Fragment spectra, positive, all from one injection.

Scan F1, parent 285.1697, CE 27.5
67.0551   384 = C5H7+
79.0549   381 = C6H7+
81.0342   1000 = C5H5O+
81.0705   496 = C6H9+
85.0290   552 = C4H5O2+
91.0548   435 = C7H7+ (loss of C8H18O5)
95.0497   408 = C6H7O+ (loss of C9H18O4)
105.0703   396 = C8H9+ (loss of C7H16O5)
193.1225   697 = C12H17O2+ (loss of C3H8O3)
285.1690   439 = C15H25O5+ (precursor)
Annotation?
Ion C15H25O5+, likely [M+H]+ of C15H24O5; structure open. Confidence 0.72.
Candidates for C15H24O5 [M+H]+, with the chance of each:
  O=C(CCCCCCCc1ccco1)OCC(O)CO (in silico) 0.11
  CCC=CCC1C(=O)CCC1CC(=O)OCC(O)CO 0.10
  other 0.79

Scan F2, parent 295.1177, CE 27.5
85.0291   462 = C4H5O2+
91.0547   331 = C7H7+
105.0703   398 = C8H9+ (loss of C7H10O6)
136.0758   600
143.0855   318 = C11H11+ (loss of C4H8O6)
159.0804   270 = C11H11O+ (loss of C4H8O5)
161.0961   363 = C11H13O+ (loss of C4H6O5)
185.0963   243 = C13H13O+ (loss of C2H6O5)
189.0910   1000 = C12H13O2+ (loss of C3H6O4)
295.1172   284 = C15H19O6+ (precursor)
What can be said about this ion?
Ion C15H19O6+, likely [M+H]+ of C15H18O6; structure open. Confidence 0.82.

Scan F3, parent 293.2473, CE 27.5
55.0551   112 = C4H7+
67.0550   945 = C5H7+
79.0548   139 = C6H7+
81.0705   1000 = C6H9+
93.0705   141 = C7H9+
95.0861   700 = C7H11+ (loss of C12H22O2)
109.1015   387 = C8H13+ (loss of C11H20O2)
123.1170   218 = C9H15+ (loss of C10H18O2)
137.1327   91 = C10H17+ (loss of C9H16O2)
293.2468   177 = C19H33O2+ (precursor)
Which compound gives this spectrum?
A weak lead: FA 18:3 methyl ester, C19H32O2, [M+H]+. Confidence 0.59.

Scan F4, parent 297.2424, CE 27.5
55.0551   349 = C4H7+
67.0551   451 = C5H7+
71.0863   1000 = C5H11+
81.0706   644 = C6H9+
83.0862   299 = C6H11+
95.0861   382 = C7H11+
99.0810   910 = C6H11O+ (loss of C12H22O2)
147.1169   511 = C11H15+ (loss of C7H18O3)
261.2204   292
279.2322   706 = C18H31O2+ (loss of H2O)
Annotation?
A weak lead: FA 18:2;O, C18H32O3, [M+H]+. Confidence 0.60.

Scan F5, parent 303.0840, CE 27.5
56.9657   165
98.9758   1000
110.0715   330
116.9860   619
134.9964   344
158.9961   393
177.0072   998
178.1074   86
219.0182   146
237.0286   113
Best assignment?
Fragments with one fitting formula: 110.0715 C5H8N3+. Often a marker: 110.0715 (histidine immonium); isomers are possible.

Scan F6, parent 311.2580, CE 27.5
55.0551   538 = C4H7+
57.0344   220 = C3H5O+
57.0707   284 = C4H9+
69.0707   642 = C5H9+
71.0863   150 = C5H11+
81.0705   188 = C6H9+
83.0862   503 = C6H11+
91.0548   270 = C7H7+
97.1017   313 = C7H13+
311.2579   1000 = C19H35O3+ (precursor)
Identity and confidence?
A weak lead: MG 16:1, C19H36O4, [M+H-H2O]+. Confidence 0.52.

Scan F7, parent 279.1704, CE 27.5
86.0971   53 = C5H12N+ (loss of C10H11NO3)
103.0547   59 = C8H7+ (loss of C7H16N2O3)
120.0810   1000 = C8H10N+ (loss of C7H13NO3)
132.1021   20
149.0234   49 = C8H5O3+ (loss of C7H18N2)
159.0805   25
174.1040   23
177.0069   20
279.1698   30 = C15H23N2O3+ (precursor)
Which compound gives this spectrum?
[M+H]+ of C15H22N2O3; a weak lead is H-Phe-Leu-OH, CC(C)CC(NC(=O)C(N)Cc1ccccc1)C(=O)O or something close to it. Confidence 0.54.

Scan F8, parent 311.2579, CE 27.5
55.0551   576 = C4H7+
57.0344   224 = C3H5O+
57.0708   267 = C4H9+
69.0707   644 = C5H9+
71.0864   154 = C5H11+
81.0706   110 = C6H9+
83.0862   539 = C6H11+
97.1017   392 = C7H13+
111.1171   107 = C8H15+
311.2580   1000 = C19H35O3+ (precursor)
Annotation?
A weak lead: MG 16:1, C19H36O4, [M+H-H2O]+. Confidence 0.52.

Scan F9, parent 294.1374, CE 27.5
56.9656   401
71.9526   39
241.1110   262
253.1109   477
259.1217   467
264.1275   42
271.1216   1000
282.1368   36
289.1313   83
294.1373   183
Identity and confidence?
Reads as metal adduct ion. Confidence 0.64.

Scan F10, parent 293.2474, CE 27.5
67.0550   1000 = C5H7+
69.0706   115 = C5H9+
79.0549   204 = C6H7+
81.0705   987 = C6H9+
93.0703   152 = C7H9+
95.0860   864 = C7H11+ (loss of C12H22O2)
107.0860   117 = C8H11+ (loss of C11H22O2)
109.1015   320 = C8H13+ (loss of C11H20O2)
123.1169   143 = C9H15+ (loss of C10H18O2)
293.2473   133 = C19H33O2+ (precursor)
Identity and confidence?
A weak lead: FA 18:3 methyl ester, C19H32O2, [M+H]+. Confidence 0.59.

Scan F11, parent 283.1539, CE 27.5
79.0549   347 = C6H7+
81.0705   241 = C6H9+
93.0704   499 = C7H9+ (loss of C8H14O5)
95.0860   445 = C7H11+ (loss of C8H12O5)
107.0859   332 = C8H11+ (loss of C7H12O5)
135.1169   575 = C10H15+ (loss of C5H8O5)
145.1012   361 = C11H13+ (loss of C4H10O5)
163.1117   760 = C11H15O+ (loss of C4H8O4)
227.1278   1000 = C12H19O4+ (loss of C3H4O)
283.1533   238 = C15H23O5+ (precursor)
What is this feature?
Ion C15H23O5+, likely [M+H]+ of C15H22O5; structure open. Confidence 0.81.

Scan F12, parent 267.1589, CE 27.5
57.0344   216 = C3H5O+
67.0550   114 = C5H7+
79.0549   124 = C6H7+ (loss of C9H16O4)
81.0342   1000 = C5H5O+ (loss of C10H18O3)
83.0861   143 = C6H11+ (loss of C9H12O4)
91.0548   177 = C7H7+ (loss of C8H16O4)
95.0496   213 = C6H7O+ (loss of C9H16O3)
119.0858   116 = C9H11+ (loss of C6H12O4)
193.1221   156 = C12H17O2+ (loss of C3H6O2)
267.1588   359 = C15H23O4+ (precursor)
Identity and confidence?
Ion C15H23O4+, likely [M+H]+ of C15H22O4; structure open. Confidence 0.75.
Candidates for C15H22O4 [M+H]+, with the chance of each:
  O=C(CCCCCCCc1ccco1)OCC1CO1 (in silico) 0.14
  other 0.86

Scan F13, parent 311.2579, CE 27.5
55.0551   581 = C4H7+
57.0344   242 = C3H5O+
57.0707   290 = C4H9+
69.0707   645 = C5H9+
71.0863   156 = C5H11+
81.0705   142 = C6H9+
83.0862   518 = C6H11+
95.0862   137 = C7H11+
97.1017   349 = C7H13+
311.2582   1000 = C19H35O3+ (precursor)
Which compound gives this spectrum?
A weak lead: MG 16:1, C19H36O4, [M+H-H2O]+. Confidence 0.52.

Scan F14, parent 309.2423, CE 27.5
55.0551   431 = C4H7+
67.0550   533 = C5H7+
69.0706   396 = C5H9+
79.0549   435 = C6H7+
81.0706   603 = C6H9+
91.0548   324 = C7H7+
93.0704   561 = C7H9+
95.0860   465 = C7H11+
277.2163   1000 = C18H29O2+ (loss of CH4O)
309.2448   322 = C19H33O3+ (precursor)
Best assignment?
A weak lead: FA 18:3;O methyl ester, C19H32O3, [M+H]+. Confidence 0.63.

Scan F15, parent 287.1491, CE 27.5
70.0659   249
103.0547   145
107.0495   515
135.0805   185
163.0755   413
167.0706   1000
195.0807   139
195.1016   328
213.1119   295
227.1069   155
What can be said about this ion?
Fragments with one fitting formula: 135.0805 C9H11O+, 107.0495 C7H7O+.

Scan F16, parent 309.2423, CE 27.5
55.0551   456 = C4H7+
67.0551   963 = C5H7+
79.0549   551 = C6H7+
81.0705   1000 = C6H9+
91.0547   442 = C7H7+
93.0704   698 = C7H9+
95.0860   673 = C7H11+
99.0808   455 = C6H11O+
107.0859   449 = C8H11+
277.2161   951 = C18H29O2+ (loss of CH4O)
Best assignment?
A weak lead: FA 18:3;O methyl ester, C19H32O3, [M+H]+. Confidence 0.63.

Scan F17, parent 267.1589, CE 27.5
57.0344   183 = C3H5O+
67.0550   124 = C5H7+
79.0549   119 = C6H7+ (loss of C9H16O4)
81.0342   1000 = C5H5O+ (loss of C10H18O3)
83.0862   128 = C6H11+ (loss of C9H12O4)
91.0548   147 = C7H7+ (loss of C8H16O4)
95.0497   206 = C6H7O+ (loss of C9H16O3)
105.0702   144 = C8H9+ (loss of C7H14O4)
193.1225   175 = C12H17O2+ (loss of C3H6O2)
267.1589   351 = C15H23O4+ (precursor)
What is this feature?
Ion C15H23O4+, likely [M+H]+ of C15H22O4; structure open. Confidence 0.75.
Candidates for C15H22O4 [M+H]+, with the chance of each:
  O=C(CCCCCCCc1ccco1)OCC1CO1 (in silico) 0.14
  other 0.86

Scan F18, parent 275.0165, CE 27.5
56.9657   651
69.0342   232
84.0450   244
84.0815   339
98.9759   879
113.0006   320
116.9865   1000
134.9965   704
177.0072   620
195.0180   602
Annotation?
Fragments with one fitting formula: 84.0450 C4H6NO+. Often a marker: 84.0450 (glutamate or glutamine fragment); isomers are possible.

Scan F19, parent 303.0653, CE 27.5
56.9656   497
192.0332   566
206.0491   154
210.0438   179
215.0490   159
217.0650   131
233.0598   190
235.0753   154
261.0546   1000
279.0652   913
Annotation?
Reads as calcium adduct ion (CaC13H15N2O4+). Confidence 0.72.

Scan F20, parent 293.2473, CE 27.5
55.0551   143 = C4H7+
67.0551   875 = C5H7+
69.0707   144 = C5H9+
79.0548   186 = C6H7+
81.0705   1000 = C6H9+
93.0705   196 = C7H9+
95.0497   164 = C6H7O+ (loss of C13H26O)
95.0861   845 = C7H11+ (loss of C12H22O2)
109.1016   340 = C8H13+ (loss of C11H20O2)
123.1168   179 = C9H15+ (loss of C10H18O2)
Which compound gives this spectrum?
A weak lead: FA 18:3 methyl ester, C19H32O2, [M+H]+. Confidence 0.59.

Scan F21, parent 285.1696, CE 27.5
57.0344   481 = C3H5O+
79.0549   458 = C6H7+
81.0342   1000 = C5H5O+
81.0706   539 = C6H9+
85.0291   811 = C4H5O2+
91.0548   515 = C7H7+ (loss of C8H18O5)
95.0497   456 = C6H7O+ (loss of C9H18O4)
193.1224   940 = C12H17O2+ (loss of C3H8O3)
211.1327   543 = C12H19O3+ (loss of C3H6O2)
285.1695   584 = C15H25O5+ (precursor)
What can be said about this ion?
Ion C15H25O5+, likely [M+H]+ of C15H24O5; structure open. Confidence 0.73.
Candidates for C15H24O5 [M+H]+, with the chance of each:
  O=C(CCCCCCCc1ccco1)OCC(O)CO (in silico) 0.11
  CCC=CCC1C(=O)CCC1CC(=O)OCC(O)CO 0.10
  other 0.79

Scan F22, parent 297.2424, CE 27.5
55.0551   260 = C4H7+
67.0551   761 = C5H7+
69.0707   437 = C5H9+
79.0549   323 = C6H7+
81.0706   970 = C6H9+
93.0704   404 = C7H9+
95.0861   816 = C7H11+
109.1016   414 = C8H13+ (loss of C10H20O3)
261.2218   327 = C18H29O+ (loss of 2 H2O)
279.2318   1000 = C18H31O2+ (loss of H2O)
Which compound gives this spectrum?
A weak lead: FA 18:1;O2, C18H34O4, [M+H-H2O]+. Confidence 0.55.

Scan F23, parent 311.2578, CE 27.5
55.0551   289 = C4H7+
67.0550   397 = C5H7+
69.0706   274 = C5H9+
81.0705   426 = C6H9+
95.0861   446 = C7H11+
109.1017   309 = C8H13+
125.0963   305 = C8H13O+ (loss of C11H22O2)
203.1277   237
261.2213   435 = C18H29O+ (loss of CH6O2)
279.2318   1000 = C18H31O2+ (loss of CH4O)
Identity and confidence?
Likely the lipid FA 18:2;O methyl ester (C19H34O3, [M+H]+). Confidence 0.77.

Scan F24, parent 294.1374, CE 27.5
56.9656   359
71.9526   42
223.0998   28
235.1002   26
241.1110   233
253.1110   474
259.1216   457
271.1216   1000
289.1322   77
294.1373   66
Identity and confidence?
Reads as metal adduct ion. Confidence 0.64.

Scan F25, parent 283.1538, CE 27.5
55.0550   789 = C4H7+
57.0344   735 = C3H5O+
79.0549   765 = C6H7+
81.0705   791 = C6H9+
83.0498   527 = C5H7O+
93.0704   967 = C7H9+ (loss of C8H14O5)
107.0859   589 = C8H11+ (loss of C7H12O5)
145.1014   632 = C11H13+ (loss of C4H10O5)
163.1118   1000 = C11H15O+ (loss of C4H8O4)
283.1539   905 = C15H23O5+ (precursor)
Annotation?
Ion C15H23O5+, likely [M+H]+ of C15H22O5; structure open. Confidence 0.81.

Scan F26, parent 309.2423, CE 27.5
55.0551   453 = C4H7+
67.0550   725 = C5H7+
69.0707   382 = C5H9+
79.0549   588 = C6H7+
81.0706   810 = C6H9+
91.0549   372 = C7H7+
93.0704   681 = C7H9+
95.0861   531 = C7H11+
107.0859   367 = C8H11+
277.2164   1000 = C18H29O2+ (loss of CH4O)
Annotation?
A weak lead: FA 18:3;O methyl ester, C19H32O3, [M+H]+. Confidence 0.64.

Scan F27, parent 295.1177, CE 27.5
143.0856   414 = C11H11+ (loss of C4H8O6)
150.0776   1000
159.0805   470 = C11H11O+ (loss of C4H8O5)
171.0805   368 = C12H11O+ (loss of C3H8O5)
185.0962   765 = C13H13O+ (loss of C2H6O5)
189.0911   461 = C12H13O2+ (loss of C3H6O4)
213.0910   682 = C14H13O2+ (loss of CH6O4)
231.1015   342 = C14H15O3+ (loss of CH2O2 + H2O)
259.0967   483 = C15H15O4+ (loss of 2 H2O)
277.1072   533 = C15H17O5+ (loss of H2O)
Identity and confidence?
Ion C15H19O6+, likely [M+H]+ of C15H18O6; structure open. Confidence 0.95.
Candidates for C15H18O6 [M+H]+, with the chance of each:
  CC1=C2C(=O)C=C(CO)C2C2OC(=O)C(C)(O)C2C(O)C1 0.07
  CC1=CC(=O)C2=C(C)CC(O)C3C(OC(=O)C3(O)CO)C12 0.03
  other 0.90

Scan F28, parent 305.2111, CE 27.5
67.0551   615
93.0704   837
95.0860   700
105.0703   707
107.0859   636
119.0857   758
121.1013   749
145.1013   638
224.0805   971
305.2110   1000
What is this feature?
Fragments with one fitting formula: 145.1013 C11H13+, 121.1013 C9H13+, 119.0857 C9H11+, 107.0859 C8H11+, 105.0703 C8H9+, 95.0860 C7H11+, 93.0704 C7H9+.

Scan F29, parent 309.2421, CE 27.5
55.0551   489 = C4H7+
67.0551   1000 = C5H7+
71.0863   524 = C5H11+
79.0550   597 = C6H7+
81.0705   831 = C6H9+
93.0705   705 = C7H9+
95.0861   438 = C7H11+
99.0809   453 = C6H11O+
107.0860   508 = C8H11+
277.2164   948 = C18H29O2+ (loss of CH4O)
What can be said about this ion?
A weak lead: FA 18:3;O methyl ester, C19H32O3, [M+H]+. Confidence 0.63.

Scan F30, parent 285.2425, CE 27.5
55.0551   348 = C4H7+
57.0708   706 = C4H9+
67.0550   515 = C5H7+
69.0706   624 = C5H9+
69.9301   395
71.0499   463 = C4H7O+
81.0705   1000 = C6H9+
83.0862   590 = C6H11+
95.0862   849 = C7H11+ (loss of C10H22O3)
109.1016   360 = C8H13+ (loss of C9H20O3)
What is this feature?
Ion C17H33O3+, likely [M+H]+ of C17H32O3; structure open. Confidence 0.82.

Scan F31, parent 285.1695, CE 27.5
57.0344   280 = C3H5O+
81.0342   1000 = C5H5O+
81.0706   309 = C6H9+
83.0862   284 = C6H11+
85.0291   399 = C4H5O2+
95.0498   337 = C6H7O+ (loss of C9H18O4)
193.1225   722 = C12H17O2+ (loss of C3H8O3)
211.1327   347 = C12H19O3+ (loss of C3H6O2)
267.2514   374
285.1698   303 = C15H25O5+ (precursor)
Best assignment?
Ion C15H25O5+, likely [M+H]+ of C15H24O5; structure open. Class: Fatty Acyls. Confidence 0.73.
Candidates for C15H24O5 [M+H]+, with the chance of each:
  O=C(CCCCCCCc1ccco1)OCC(O)CO (in silico) 0.11
  CCC=CCC1C(=O)CCC1CC(=O)OCC(O)CO 0.10
  other 0.79

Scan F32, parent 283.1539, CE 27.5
79.0549   319 = C6H7+
81.0705   236 = C6H9+
93.0704   494 = C7H9+ (loss of C8H14O5)
95.0860   419 = C7H11+ (loss of C8H12O5)
107.0860   299 = C8H11+ (loss of C7H12O5)
135.1168   471 = C10H15+ (loss of C5H8O5)
145.1013   273 = C11H13+ (loss of C4H10O5)
163.1117   823 = C11H15O+ (loss of C4H8O4)
227.1278   1000 = C12H19O4+ (loss of C3H4O)
283.1537   251 = C15H23O5+ (precursor)
Best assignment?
Ion C15H23O5+, likely [M+H]+ of C15H22O5; structure open. Confidence 0.81.

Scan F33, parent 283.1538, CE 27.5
67.0550   388 = C5H7+
79.0549   389 = C6H7+
81.0705   371 = C6H9+
93.0704   518 = C7H9+ (loss of C8H14O5)
95.0860   499 = C7H11+ (loss of C8H12O5)
107.0859   365 = C8H11+ (loss of C7H12O5)
135.1168   562 = C10H15+ (loss of C5H8O5)
145.1012   424 = C11H13+ (loss of C4H10O5)
163.1117   771 = C11H15O+ (loss of C4H8O4)
227.1277   1000 = C12H19O4+ (loss of C3H4O)
Which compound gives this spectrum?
Ion C15H23O5+, likely [M+H]+ of C15H22O5; structure open. Confidence 0.81.

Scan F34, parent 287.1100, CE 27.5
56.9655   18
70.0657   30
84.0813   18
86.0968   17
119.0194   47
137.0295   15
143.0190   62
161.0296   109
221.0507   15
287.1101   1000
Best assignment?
Fragments with one fitting formula: 86.0968 C5H12N+, 84.0813 C5H10N+, 70.0657 C4H8N+. Often a marker: 86.0968 (leucine or isoleucine immonium), 84.0813 (lysine or pipecolate immonium), 70.0657 (proline immonium); isomers are possible.

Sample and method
Species named by the depositors: Taraxacum mongolicum
Instrument: Q Exactive
Study: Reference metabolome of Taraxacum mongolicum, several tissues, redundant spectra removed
